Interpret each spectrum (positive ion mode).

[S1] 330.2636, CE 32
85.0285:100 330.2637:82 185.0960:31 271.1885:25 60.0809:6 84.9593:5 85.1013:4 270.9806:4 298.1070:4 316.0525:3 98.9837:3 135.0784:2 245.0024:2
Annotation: Tentative composition C18H36NO4+. The call may need more than this one scan. Retention time: 707 s.
Annotated peaks: 330.2637 C18H36NO4+ (precursor); 85.1013 C6H13+; 85.0285 C4H5O2+; 60.0809 C3H10N+

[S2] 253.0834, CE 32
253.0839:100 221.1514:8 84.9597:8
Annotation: The ion is C14H14NaO3+. This ion alone may not settle the call. Retention time: 708 s.

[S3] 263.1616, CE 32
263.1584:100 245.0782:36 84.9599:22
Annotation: Likely inorganic or metal-containing ion. A better scan would help confirm this. The spectrum may be mixed. Retention time: 707 s.

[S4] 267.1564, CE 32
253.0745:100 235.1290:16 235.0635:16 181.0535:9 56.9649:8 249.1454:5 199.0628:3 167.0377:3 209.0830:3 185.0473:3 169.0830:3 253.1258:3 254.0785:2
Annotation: Tentative composition C13H24NaO4+. A better scan would help confirm this. Much of the strong signal is not assigned to this ion. The spectrum may be mixed. Retention time: 705 s.

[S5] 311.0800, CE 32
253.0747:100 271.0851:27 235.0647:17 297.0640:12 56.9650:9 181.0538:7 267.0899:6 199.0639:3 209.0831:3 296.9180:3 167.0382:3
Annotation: Likely metal adduct ion. Retention time: 706 s.

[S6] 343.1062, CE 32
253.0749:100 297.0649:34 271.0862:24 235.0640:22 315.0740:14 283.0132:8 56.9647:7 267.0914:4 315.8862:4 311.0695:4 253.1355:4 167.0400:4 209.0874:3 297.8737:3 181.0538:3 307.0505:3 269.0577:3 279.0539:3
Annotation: Losses from the precursor: C2H4 to 315.0740, C2H6O to 297.0649. No formula scored well. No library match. Retention time: 706 s.

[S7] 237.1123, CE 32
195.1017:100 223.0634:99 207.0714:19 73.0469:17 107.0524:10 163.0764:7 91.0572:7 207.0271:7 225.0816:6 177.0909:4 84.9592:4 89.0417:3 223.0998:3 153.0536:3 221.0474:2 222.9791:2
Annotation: The ion is C13H17O4+. This ion alone may not settle the call. The spectrum may be mixed. Retention time: 707 s.

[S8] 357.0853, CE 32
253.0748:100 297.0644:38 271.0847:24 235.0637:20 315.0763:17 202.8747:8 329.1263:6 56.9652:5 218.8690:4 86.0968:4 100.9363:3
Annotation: Losses from the precursor: C2H4O2 to 297.0644, C3H2O3 to 271.0847. No formula scored well. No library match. Retention time: 707 s.

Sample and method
Source: Homo sapiens
Instrument: Thermo Q Exactive HF-X Orbitrap
Preparation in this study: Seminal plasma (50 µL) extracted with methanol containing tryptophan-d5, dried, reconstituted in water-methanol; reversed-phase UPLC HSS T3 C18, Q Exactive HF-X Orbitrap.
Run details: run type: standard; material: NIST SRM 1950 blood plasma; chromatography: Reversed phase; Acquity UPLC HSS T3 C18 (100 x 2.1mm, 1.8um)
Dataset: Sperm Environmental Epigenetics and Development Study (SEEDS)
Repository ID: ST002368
